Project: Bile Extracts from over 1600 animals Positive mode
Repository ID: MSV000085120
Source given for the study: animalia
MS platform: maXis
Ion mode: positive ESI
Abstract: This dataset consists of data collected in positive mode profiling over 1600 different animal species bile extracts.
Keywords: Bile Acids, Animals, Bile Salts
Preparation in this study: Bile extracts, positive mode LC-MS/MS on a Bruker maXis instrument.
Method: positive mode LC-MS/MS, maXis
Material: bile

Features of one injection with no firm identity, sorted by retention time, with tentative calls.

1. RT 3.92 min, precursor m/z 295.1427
103.0516[12] [C3H7N2O2+]; 107.0503[8] [C7H7O+]; 109.0836[4]; 113.0408[9]; 115.0764[6] [C6H11O2+]
120.0815[100] [C8H10N+]; 121.0482[4]; 121.0852[5]; 130.0644[10] [C9H8N+]; 131.0800[6]
138.0540[5] [C7H8NO2+]; 143.0768[11]; 148.0804[6]; 150.1072[5]; 152.1466[5]
153.0903[5] [C9H13O2+]; 161.0808[6]; 169.1077[4]; 170.0700[6]; 175.0720[5]
180.0507[6]; 182.0641[7]; 191.1274[7]; 194.0812[7]; 199.0914[6]
205.1037[6]; 217.1085[9]; 222.1236[14]; 234.1644[6]; 236.0989[6]
239.1471[5]; 251.1861[4]; 267.1286[4]; 278.1891[7]; 293.2215[18]
295.1447[7] [C18H19N2O2+ (precursor)]
ID: Ion formula probably C18H19N2O2+.

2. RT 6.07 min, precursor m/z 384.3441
95.0836[20]; 100.0784[7]; 107.0870[9] [C8H11+]; 109.1036[8]; 113.0628[9]
113.0976[6] [C7H13O+]; 119.0883[6]; 121.1001[14] [C9H13+]; 123.0811[10] [C8H11O+]; 123.1182[13] [C9H15+]
135.0813[6] [C9H11O+]; 135.1152[6]; 137.0903[7]; 139.0775[7]; 143.0777[7]
149.0970[14] [C10H13O+]; 151.1110[11] [C10H15O+]; 153.0871[6]; 167.1112[10]; 181.1185[7]
193.1936[6] [C14H25+]; 209.1293[7]; 209.1574[14]; 229.1949[7]; 279.2334[7]
283.1553[10]; 301.1686[23]; 320.3240[9]; 331.2970[21] [C23H39O+]; 332.3109[9]
349.3090[100] [C23H41O2+]; 350.3136[26]; 366.3349[40] [C23H44NO2+]; 367.3355[15]; 368.3391[8]
384.3429[7]
ID: Ion formula probably C23H46NO3+. A better scan would help confirm this.

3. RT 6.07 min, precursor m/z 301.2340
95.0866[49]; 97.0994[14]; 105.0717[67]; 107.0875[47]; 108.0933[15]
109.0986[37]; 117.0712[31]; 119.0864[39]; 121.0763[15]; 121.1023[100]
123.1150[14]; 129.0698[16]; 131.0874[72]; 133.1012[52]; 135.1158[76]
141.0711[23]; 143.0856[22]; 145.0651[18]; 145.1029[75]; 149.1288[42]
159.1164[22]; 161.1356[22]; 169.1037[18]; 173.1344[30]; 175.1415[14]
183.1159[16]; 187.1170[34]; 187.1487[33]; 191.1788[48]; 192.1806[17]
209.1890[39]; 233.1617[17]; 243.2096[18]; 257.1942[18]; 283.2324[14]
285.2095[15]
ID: Small ions: 95.0866 C7H11+. Ranked ion formulas (unconfirmed): C17H33O4+ (61% of fragment height). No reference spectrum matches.

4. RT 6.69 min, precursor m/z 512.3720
104.1077[92] [C5H14NO+]; 121.1055[7]; 124.9993[23] [C2H6O4P+]; 135.1197[7]; 139.1140[4]
149.0142[5]; 167.0210[7]; 184.0724[100] [C5H15NO4P+]; 185.0751[12]; 217.1051[5]
220.2155[4]; 223.0470[27]; 230.1349[13]; 237.2188[13]; 292.3006[5]
293.1792[6]; 301.1295[4]; 311.1882[30]; 311.2544[8]; 312.1944[12]
312.2628[6]; 329.1976[26]; 330.1978[6]; 338.2978[12]; 339.2823[19]
340.2940[6]; 341.2909[4]; 348.2450[15]; 348.7318[11]; 367.2078[13]
368.2195[5] [C16H35NO6P+]; 385.2181[8]; 386.2321[4] [C16H37NO7P+]; 509.3692[20]; 510.3033[11]
510.3922[66]
ID: Ion C25H55NO7P+, likely [M+H]+ of C25H54NO7P; structure open. A better scan would help confirm this.
Chance of each structure for C25H54NO7P [M+H]+: 1-O-(2-methoxyhexadecyl)-glycerol-3-phosphocholine, CCCCCCCCCCCCCCC(COCC(O)COP(=O)([O-])OCC[N+](C)(C)C)OC 38%; something else 62%

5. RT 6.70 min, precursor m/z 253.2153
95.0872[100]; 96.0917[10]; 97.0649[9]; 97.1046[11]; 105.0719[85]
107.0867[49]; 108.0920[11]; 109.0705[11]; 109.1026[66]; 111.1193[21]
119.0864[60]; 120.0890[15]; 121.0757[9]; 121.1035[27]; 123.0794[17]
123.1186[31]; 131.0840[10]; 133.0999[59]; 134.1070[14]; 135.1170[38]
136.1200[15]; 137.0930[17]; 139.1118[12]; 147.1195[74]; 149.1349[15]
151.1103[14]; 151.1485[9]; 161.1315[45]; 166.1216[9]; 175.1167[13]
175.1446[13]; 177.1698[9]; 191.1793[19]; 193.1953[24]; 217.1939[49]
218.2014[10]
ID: The ion is C16H29O2+.

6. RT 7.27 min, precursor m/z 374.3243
95.0873[44]; 97.0660[14] [C6H9O+]; 97.0998[9]; 107.0861[43] [C8H11+]; 109.1013[36] [C8H13+]
111.0809[7] [C7H11O+]; 111.1184[14] [C8H15+]; 121.0644[10] [C8H9O+]; 121.1007[80] [C9H13+]; 122.1054[9]
123.1190[12]; 135.1159[84] [C10H15+]; 137.1330[9] [C10H17+]; 139.1161[10]; 149.1326[48] [C11H17+]
151.1492[9] [C11H19+]; 161.1347[6]; 163.1465[15]; 165.1638[7] [C12H21+]; 167.0242[6]
177.1593[8]; 191.1852[11]; 205.1880[8]; 223.0490[8]; 247.2422[73] [C18H31+]
248.2435[12]; 265.1969[9]; 265.2504[100]; 266.2552[28]; 321.2066[9]
339.2173[28]; 339.2841[69]; 340.2368[8]; 340.2836[10] [C20H38NO3+]; 357.2329[17]
358.3420[26]
ID: Ion formula probably C21H44NO4+. This ion alone may not settle the call.

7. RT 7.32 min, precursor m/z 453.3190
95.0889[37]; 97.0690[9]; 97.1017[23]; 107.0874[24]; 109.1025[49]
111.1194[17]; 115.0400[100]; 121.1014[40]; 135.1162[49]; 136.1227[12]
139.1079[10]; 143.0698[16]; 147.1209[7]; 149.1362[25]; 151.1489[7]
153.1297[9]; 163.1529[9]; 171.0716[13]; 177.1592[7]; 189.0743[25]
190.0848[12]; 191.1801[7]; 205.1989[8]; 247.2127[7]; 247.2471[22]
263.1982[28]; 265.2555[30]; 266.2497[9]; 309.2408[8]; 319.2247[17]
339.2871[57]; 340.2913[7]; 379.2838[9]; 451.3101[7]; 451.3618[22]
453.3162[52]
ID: Small ions: 151.1489 C11H19+, 121.1014 C9H13+, 109.1025 C8H13+, 97.1017 C7H13+. No confident formula. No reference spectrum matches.

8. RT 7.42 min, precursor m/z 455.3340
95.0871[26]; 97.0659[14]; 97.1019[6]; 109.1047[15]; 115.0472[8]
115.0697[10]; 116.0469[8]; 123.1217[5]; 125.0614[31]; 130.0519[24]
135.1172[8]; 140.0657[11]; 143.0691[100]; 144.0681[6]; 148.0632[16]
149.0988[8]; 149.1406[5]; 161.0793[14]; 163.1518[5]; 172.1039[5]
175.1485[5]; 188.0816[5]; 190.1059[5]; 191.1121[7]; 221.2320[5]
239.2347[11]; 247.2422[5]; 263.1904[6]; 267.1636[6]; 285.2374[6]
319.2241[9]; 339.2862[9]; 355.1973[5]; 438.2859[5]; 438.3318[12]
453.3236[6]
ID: Small ions: 149.1406 C5H17N4O+, 135.1172 C10H15+, 125.0614 C7H9O2+, 97.1019 C7H13+, 95.0871 C7H11+. No confident formula. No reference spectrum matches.

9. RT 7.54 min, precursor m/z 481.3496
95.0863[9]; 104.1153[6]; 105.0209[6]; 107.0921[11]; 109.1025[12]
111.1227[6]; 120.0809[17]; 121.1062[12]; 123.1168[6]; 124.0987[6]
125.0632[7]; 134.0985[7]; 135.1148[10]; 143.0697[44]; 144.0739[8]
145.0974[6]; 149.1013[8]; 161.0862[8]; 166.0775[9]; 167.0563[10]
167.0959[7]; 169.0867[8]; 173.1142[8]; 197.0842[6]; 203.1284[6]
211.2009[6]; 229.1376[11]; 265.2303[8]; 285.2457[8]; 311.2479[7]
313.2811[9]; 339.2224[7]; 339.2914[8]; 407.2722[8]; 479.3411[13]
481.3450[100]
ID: Small ions: 120.0809 C8H10N+, 109.1025 C8H13+, 95.0863 C7H11+. No confident formula. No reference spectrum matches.

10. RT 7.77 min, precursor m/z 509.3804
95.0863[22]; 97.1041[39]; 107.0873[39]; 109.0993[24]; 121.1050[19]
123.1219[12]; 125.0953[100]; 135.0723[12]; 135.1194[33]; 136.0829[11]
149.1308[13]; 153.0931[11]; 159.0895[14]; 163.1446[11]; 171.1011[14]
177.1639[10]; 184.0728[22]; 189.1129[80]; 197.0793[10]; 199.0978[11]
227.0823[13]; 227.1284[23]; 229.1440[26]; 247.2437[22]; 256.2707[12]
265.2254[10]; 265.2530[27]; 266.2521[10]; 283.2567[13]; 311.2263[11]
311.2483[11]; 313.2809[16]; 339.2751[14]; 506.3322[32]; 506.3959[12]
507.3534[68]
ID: Ion formula probably C30H53O6+.

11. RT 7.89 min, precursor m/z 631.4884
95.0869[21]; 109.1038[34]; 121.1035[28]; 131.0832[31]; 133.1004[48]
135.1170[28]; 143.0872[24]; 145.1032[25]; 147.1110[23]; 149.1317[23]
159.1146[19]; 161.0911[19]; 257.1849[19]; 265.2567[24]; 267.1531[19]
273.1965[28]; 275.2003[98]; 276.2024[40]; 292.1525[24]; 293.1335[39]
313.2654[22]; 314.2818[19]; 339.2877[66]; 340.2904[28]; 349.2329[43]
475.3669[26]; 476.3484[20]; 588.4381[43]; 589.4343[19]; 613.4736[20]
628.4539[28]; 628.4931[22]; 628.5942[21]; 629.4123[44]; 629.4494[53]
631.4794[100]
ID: Small ions: 161.0911 C6H13N2O3+, 135.1170 C10H15+, 95.0869 C7H11+. No confident formula. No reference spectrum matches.

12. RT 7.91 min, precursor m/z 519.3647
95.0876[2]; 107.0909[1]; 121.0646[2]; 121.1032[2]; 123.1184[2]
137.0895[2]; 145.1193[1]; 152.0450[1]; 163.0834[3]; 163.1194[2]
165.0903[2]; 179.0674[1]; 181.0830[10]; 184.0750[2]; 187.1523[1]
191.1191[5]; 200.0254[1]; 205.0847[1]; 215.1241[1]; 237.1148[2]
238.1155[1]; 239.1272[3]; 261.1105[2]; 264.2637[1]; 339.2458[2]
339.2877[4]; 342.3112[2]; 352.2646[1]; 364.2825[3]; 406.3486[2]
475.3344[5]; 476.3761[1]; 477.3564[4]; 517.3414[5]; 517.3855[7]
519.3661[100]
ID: Precursor loses C2H2O to 477.3564. Small ions: 123.1184 C9H15+. No confident formula. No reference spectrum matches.

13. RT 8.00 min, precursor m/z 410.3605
95.0799[12]; 105.0642[5]; 108.0955[6]; 109.1015[7] [C8H13+]; 118.0917[5]
119.0826[6]; 121.0998[6]; 128.1105[9]; 132.1015[100] [C6H14NO2+]; 133.0837[6]
133.1081[6]; 135.1236[9]; 136.1140[8]; 149.1306[16]; 150.1406[9]
153.0014[5]; 153.1293[5]; 174.1474[15]; 219.2068[9]; 237.2233[6] [C16H29O+]
249.2129[6]; 264.2349[5] [C17H30NO+]; 294.2983[5]; 304.1629[6]; 322.2811[6]
322.3154[8]; 341.2399[5]; 359.2485[5]; 368.3201[7]; 408.3653[6]
ID: Ion formula probably C25H48NO3+.

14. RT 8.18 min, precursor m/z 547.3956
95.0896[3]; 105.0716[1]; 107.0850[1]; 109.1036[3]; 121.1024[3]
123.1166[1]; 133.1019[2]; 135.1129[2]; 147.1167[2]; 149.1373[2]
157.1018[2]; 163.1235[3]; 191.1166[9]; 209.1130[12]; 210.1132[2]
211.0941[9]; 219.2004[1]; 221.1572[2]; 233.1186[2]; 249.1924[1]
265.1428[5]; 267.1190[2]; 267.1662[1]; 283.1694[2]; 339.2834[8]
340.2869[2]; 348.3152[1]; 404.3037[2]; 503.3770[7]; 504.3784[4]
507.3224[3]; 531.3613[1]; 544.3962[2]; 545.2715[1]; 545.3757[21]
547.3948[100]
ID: Ion formula probably C33H55O6+. This spectrum alone may not be enough to confirm it.

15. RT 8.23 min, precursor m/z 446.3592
120.0813[100] [C8H10N+]; 121.0840[13]; 166.0523[4]; 166.0866[48] [C9H12NO2+]; 167.0907[5]
208.1315[8] [C10H19NNaO2+]; 402.2902[5]; 404.3113[37] [C23H43NNaO3+]; 405.3145[10]; 444.3413[4]
446.3566[97] [C26H49NNaO3+ (precursor)]
ID: Ion formula probably C26H49NNaO3+. This ion alone may not settle the call.

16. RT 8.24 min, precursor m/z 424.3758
95.0868[8] [C7H11+]; 107.0898[3]; 109.1023[4] [C8H13+]; 111.0848[5]; 111.1069[4]
116.0709[4] [C5H10NO2+]; 118.0570[5]; 118.0872[100] [C5H12NO2+]; 119.0893[9]; 121.1044[12]
128.0486[3]; 135.1132[9]; 149.1296[6]; 160.1340[18] [C8H18NO2+]; 193.0149[4]
247.2424[5] [C18H31+]; 265.2485[7]; 336.3004[4]; 336.3255[7] [C22H42NO+]; 382.3372[8]
ID: Ion formula probably C26H50NO3+.
